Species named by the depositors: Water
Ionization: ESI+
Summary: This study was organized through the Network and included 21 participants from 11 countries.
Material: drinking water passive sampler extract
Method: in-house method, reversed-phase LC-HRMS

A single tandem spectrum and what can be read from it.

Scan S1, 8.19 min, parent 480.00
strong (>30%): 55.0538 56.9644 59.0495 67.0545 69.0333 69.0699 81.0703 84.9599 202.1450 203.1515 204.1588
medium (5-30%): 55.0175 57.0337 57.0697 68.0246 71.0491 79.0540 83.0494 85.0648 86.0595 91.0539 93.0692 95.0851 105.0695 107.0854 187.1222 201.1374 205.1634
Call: By mass alone: 107.0854 C8H11+, 105.0695 C8H9+, 91.0539 C7H7+, 85.0648 C5H9O+, 83.0494 C5H7O+, 81.0703 C6H9+, 79.0540 C6H7+, 71.0491 C4H7O+, 69.0699 C5H9+, 69.0333 C4H5O+, 68.0246 C2H2N3+, 67.0545 C5H7+, 59.0495 C3H7O+, 57.0697 C4H9+, 57.0337 C3H5O+, 55.0175 C3H3O+. Often a marker: 91.0539 (benzyl or tropylium); isomers are possible. No formula scored well. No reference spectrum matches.
